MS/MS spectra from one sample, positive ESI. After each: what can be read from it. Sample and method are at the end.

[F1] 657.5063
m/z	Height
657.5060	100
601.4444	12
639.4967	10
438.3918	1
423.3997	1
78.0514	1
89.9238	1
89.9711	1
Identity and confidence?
C39H70NaO6+; most likely C39H70O6 as [M+Na]+. No structure assigned. Another ion of the same compound would help confirm this. Observed at 6.8 min.
Peaks: 601.4444 C35H62NaO6+ loss of C4H8 | 639.4967 C39H68NaO5+ loss of H2O | 657.5060 precursor

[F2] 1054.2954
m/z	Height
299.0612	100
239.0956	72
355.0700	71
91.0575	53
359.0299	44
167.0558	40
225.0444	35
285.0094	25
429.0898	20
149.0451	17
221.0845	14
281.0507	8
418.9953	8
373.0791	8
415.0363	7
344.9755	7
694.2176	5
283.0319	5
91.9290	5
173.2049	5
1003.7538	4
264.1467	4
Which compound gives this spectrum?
Likely siloxane background ion. Observed at 6.5 min.

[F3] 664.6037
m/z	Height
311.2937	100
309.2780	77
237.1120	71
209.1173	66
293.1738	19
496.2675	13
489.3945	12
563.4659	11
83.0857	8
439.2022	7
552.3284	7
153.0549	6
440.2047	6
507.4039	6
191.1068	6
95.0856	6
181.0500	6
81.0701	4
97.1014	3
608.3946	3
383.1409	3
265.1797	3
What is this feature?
Fragments with one fitting formula: 95.0856 C7H11+, 83.0857 C6H11+. No formula scored well. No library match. Observed at 6.9 min.

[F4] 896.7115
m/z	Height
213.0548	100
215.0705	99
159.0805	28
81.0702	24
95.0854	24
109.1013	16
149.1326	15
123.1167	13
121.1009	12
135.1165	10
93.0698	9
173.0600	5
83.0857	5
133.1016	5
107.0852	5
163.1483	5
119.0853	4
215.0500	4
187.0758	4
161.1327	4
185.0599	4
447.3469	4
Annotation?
Fragments with one fitting formula: 149.1326 C11H17+, 109.1013 C8H13+, 95.0854 C7H11+, 93.0698 C7H9+, 81.0702 C6H9+. No formula scored well. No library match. Observed at 6.3 min.

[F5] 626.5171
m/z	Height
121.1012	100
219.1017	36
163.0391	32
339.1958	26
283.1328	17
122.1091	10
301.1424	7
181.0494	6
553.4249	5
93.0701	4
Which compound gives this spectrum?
Ion formula probably C40H68NO4+. Observed at 6.9 min.
Peaks: 121.1012 C9H13+ | 163.0391 C9H7O3+ | 181.0494 C9H9O4+ | 219.1017 C13H15O3+ | 283.1328 C18H19O3+ | 301.1424 C18H21O4+ | 339.1958 C22H27O3+ | 553.4249 C36H57O4+ loss of C4H11N

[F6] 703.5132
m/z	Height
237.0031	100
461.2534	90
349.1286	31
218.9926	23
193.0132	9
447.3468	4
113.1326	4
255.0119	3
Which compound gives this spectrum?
[M+H]+ of C42H70O8; a weak lead is tetrakis(2-ethylhexyl) benzene-1,2,3,4-tetracarboxylate, CCCCC(CC)COC(=O)c1ccc(C(=O)OCC(CC)CCCC)c(C(=O)OCC(CC)CCCC)c1C(=O)OCC(CC)CCCC or something close to it. Likely class: Carboxylic acids and derivatives. Observed at 6.6 min.
Peaks: 113.1326 C8H17+ | 193.0132 C9H5O5+ | 349.1286 C18H21O7+ | 447.3468 C28H47O4+ | 461.2534 C26H37O7+
Candidates for C42H70O8 [M+H]+, with the chance of each: 0.30 tetrakis(2-ethylhexyl) benzene-1,2,4,5-tetracarboxylate, CCCCC(CC)COC(=O)c1cc(C(=O)OCC(CC)CCCC)c(C(=O)OCC(CC)CCCC)cc1C(=O)OCC(CC)CCCC | 0.11 tetraoctyl benzene-1,2,4,5-tetracarboxylate, CCCCCCCCOC(=O)c1cc(C(=O)OCCCCCCCC)c(C(=O)OCCCCCCCC)cc1C(=O)OCCCCCCCC | 0.08 tetrakis(2-ethylhexyl) benzene-1,2,3,4-tetracarboxylate, CCCCC(CC)COC(=O)c1ccc(C(=O)OCC(CC)CCCC)c(C(=O)OCC(CC)CCCC)c1C(=O)OCC(CC)CCCC | 0.07 tetrakis(6-methylheptyl) benzene-1,2,4,5-tetracarboxylate, CC(C)CCCCCOC(=O)c1cc(C(=O)OCCCCCC(C)C)c(C(=O)OCCCCCC(C)C)cc1C(=O)OCCCCCC(C)C | 0.05 tetrakis(6-methylheptyl) benzene-1,2,3,4-tetracarboxylate, CC(C)CCCCCOC(=O)c1ccc(C(=O)OCCCCCC(C)C)c(C(=O)OCCCCCC(C)C)c1C(=O)OCCCCCC(C)C | 0.39 not listed

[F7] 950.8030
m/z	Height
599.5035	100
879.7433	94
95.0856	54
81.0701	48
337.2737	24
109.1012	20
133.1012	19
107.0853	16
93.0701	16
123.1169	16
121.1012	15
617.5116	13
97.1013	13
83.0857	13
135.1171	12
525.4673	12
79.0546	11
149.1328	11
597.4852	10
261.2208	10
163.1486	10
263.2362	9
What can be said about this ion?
Ion formula probably C57H108NO9+. Observed at 6.4 min.
Peaks: 79.0546 C6H7+ | 81.0701 C6H9+ | 83.0857 C6H11+ | 93.0701 C7H9+ | 95.0856 C7H11+ | 97.1013 C7H13+ | 107.0853 C8H11+ | 109.1012 C8H13+ | 121.1012 C9H13+ | 123.1169 C9H15+ | 133.1012 C10H13+ | 135.1171 C10H15+ | 149.1328 C11H17+ | 163.1486 C12H19+ | 261.2208 C18H29O+ | 263.2362 C18H31O+ | 337.2737 C21H37O3+ | 617.5116 C39H69O5+ | 879.7433 C57H99O6+ loss of H9NO3

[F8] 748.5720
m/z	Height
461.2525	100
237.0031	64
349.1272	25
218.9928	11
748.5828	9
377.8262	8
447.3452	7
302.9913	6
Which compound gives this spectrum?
C44H78NO8+; most likely C44H74O8 as [M+NH4]+. No structure assigned. Some main peaks are unassigned, so the spectrum may be mixed. Observed at 6.7 min.

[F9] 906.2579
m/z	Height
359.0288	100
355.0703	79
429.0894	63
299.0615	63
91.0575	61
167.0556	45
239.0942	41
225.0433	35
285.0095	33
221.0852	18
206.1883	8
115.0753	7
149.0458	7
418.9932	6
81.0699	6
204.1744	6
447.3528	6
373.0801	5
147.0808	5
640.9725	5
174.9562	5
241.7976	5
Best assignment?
Likely siloxane background ion. Observed at 6.3 min.

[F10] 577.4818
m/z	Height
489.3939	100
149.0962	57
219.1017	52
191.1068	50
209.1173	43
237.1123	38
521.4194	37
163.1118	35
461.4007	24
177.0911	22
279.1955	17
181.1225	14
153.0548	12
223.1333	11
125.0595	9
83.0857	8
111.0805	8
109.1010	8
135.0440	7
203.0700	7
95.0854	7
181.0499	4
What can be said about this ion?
Precursor loses C4H8 to 521.4194. Fragments with one fitting formula: 83.0857 C6H11+. Formula candidates: C36H65O5+ (score 0.43, explains 100%). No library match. Observed at 6.2 min.

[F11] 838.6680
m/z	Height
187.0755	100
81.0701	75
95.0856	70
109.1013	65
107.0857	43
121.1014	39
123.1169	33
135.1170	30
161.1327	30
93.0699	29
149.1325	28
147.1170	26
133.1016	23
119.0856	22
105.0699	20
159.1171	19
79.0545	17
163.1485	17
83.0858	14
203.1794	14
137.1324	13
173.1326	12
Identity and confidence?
Fragments with one fitting formula: 163.1485 C12H19+, 161.1327 C12H17+, 159.1171 C12H15+, 149.1325 C11H17+, 147.1170 C11H15+, 135.1170 C10H15+, 133.1016 C10H13+, 123.1169 C9H15+, 121.1014 C9H13+, 119.0856 C9H11+, 109.1013 C8H13+, 107.0857 C8H11+, 105.0699 C8H9+, 95.0856 C7H11+, 93.0699 C7H9+, 83.0858 C6H11+, 81.0701 C6H9+, 79.0545 C6H7+. No formula scored well. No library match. Observed at 6.9 min.

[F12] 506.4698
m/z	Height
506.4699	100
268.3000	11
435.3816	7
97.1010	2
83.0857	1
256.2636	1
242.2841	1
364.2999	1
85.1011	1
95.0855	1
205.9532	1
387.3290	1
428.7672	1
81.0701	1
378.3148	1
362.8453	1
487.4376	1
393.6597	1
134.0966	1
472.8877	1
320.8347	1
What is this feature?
Fragments with one fitting formula: 97.1010 C7H13+, 95.0855 C7H11+, 85.1011 C6H13+, 83.0857 C6H11+, 81.0701 C6H9+. No formula scored well. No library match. Observed at 6.9 min.

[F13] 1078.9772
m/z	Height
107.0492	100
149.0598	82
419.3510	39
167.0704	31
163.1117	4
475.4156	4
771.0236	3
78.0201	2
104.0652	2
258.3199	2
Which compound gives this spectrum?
[2M+NH4]+ of C35H62O3; probably Irganox 1076, CCCCCCCCCCCCCCCCCCOC(=O)CCc1cc(C(C)(C)C)c(O)c(C(C)(C)C)c1 or a near isomer. Likely class: Fatty Acyls. Another ion of the same compound would help confirm this. Observed at 6.8 min.
Peaks: 107.0492 C7H7O+ | 149.0598 C9H9O2+ | 163.1117 C11H15O+ | 167.0704 C9H11O3+ | 419.3510 C27H47O3+ | 475.4156 C31H55O3+

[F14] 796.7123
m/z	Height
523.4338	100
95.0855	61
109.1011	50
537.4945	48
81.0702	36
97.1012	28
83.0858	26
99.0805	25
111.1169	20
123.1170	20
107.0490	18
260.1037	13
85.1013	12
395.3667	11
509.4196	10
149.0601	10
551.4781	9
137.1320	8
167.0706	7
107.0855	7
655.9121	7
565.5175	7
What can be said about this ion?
Fragments with one fitting formula: 123.1170 C9H15+, 111.1169 C8H15+, 107.0855 C8H11+, 97.1012 C7H13+, 95.0855 C7H11+, 85.1013 C6H13+, 83.0858 C6H11+, 81.0702 C6H9+. No formula scored well. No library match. Observed at 6.3 min.

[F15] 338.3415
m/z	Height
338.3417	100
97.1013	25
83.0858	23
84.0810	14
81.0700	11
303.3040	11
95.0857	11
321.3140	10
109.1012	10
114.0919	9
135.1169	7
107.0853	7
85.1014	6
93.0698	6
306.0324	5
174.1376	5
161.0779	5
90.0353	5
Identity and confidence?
A weak lead: FA 22:1 amide, C22H43NO, [M+H]+. Observed at 6.2 min.
Peaks: 81.0700 C6H9+ | 83.0858 C6H11+ | 84.0810 C5H10N+ | 85.1014 C6H13+ | 93.0698 C7H9+ | 95.0857 C7H11+ | 97.1013 C7H13+ | 107.0853 C8H11+ | 109.1012 C8H13+ | 114.0919 C6H12NO+ | 135.1169 C10H15+ | 303.3040 C22H39+ loss of H2O + NH3 | 321.3140 C22H41O+ loss of NH3 | 338.3417 precursor

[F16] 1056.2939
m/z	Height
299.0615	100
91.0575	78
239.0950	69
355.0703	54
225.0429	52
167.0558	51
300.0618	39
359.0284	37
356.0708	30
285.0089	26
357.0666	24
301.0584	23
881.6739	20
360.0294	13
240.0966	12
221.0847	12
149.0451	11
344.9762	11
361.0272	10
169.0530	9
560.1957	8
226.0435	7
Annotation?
Likely siloxane background ion. Observed at 6.6 min.

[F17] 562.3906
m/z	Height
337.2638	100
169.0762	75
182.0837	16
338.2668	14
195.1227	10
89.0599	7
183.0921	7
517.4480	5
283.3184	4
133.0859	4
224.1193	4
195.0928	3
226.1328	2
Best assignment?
[M+H]+ of C37H47N5; a weak lead is CCCCCCCCCCCCCNc1ccc2ccccc2c1N=Nc1ccc(N=Nc2ccccc2C)cc1C or something close to it. Likely class: Naphthalenes. Observed at 6.3 min.
Peaks: 169.0762 C11H9N2+ | 183.0921 C12H11N2+ | 337.2638 C23H33N2+
Candidates for C37H47N5 [M+H]+, with the chance of each: 0.35 CCCCCCCCCCCCCNc1ccc2ccccc2c1N=Nc1ccc(N=Nc2ccccc2C)cc1C | 0.15 CCCCCCCCCCCCCNc1ccc2ccccc2c1N=Nc1ccc(N=Nc2cccc(C)c2)c(C)c1 | 0.50 not listed

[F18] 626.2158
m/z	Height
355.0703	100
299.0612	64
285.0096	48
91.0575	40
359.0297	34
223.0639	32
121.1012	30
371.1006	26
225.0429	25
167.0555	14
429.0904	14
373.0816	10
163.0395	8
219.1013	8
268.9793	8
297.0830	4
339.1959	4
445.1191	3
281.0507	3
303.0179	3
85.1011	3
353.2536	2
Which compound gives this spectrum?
Likely siloxane background ion. Observed at 6.6 min.

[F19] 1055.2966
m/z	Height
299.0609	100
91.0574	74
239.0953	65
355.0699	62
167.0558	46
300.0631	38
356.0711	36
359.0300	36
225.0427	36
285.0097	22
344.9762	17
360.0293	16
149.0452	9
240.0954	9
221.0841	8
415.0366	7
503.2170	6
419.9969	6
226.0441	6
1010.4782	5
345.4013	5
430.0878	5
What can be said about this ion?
Likely siloxane background ion. Observed at 6.4 min.

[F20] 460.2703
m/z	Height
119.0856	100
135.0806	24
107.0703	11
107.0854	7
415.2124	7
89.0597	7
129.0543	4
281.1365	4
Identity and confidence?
Fragments with one fitting formula: 119.0856 C9H11+, 107.0703 C4H11O3+, 89.0597 C4H9O2+. Formula candidates: C26H38NO6+ (score 0.39, explains 91%). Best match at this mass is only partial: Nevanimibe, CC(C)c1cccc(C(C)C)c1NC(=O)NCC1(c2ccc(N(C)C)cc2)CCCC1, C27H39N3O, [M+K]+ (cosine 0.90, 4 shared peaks). Observed at 6.5 min.

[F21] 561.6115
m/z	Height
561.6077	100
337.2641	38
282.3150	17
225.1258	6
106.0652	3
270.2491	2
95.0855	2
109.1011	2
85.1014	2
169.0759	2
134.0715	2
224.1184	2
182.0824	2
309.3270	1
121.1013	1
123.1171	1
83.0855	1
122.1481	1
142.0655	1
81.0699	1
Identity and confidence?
Fragments with one fitting formula: 109.1011 C8H13+, 106.0652 C7H8N+, 95.0855 C7H11+, 85.1014 C6H13+. No formula scored well. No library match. Observed at 6.5 min.

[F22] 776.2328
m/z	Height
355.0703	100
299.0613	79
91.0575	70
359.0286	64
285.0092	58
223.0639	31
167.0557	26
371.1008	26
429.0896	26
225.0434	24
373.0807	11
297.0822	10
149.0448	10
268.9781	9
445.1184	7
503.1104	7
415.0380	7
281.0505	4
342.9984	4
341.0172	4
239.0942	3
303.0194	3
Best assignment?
Likely siloxane background ion. Observed at 6.4 min.

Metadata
Mass spectrometer: Q-Exactive
Study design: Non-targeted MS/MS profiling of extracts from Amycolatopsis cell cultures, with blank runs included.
Run type: blank
Method: Q-Exactive LC-MS/MS
Dataset: Amycolatopsis Extracts
Accession: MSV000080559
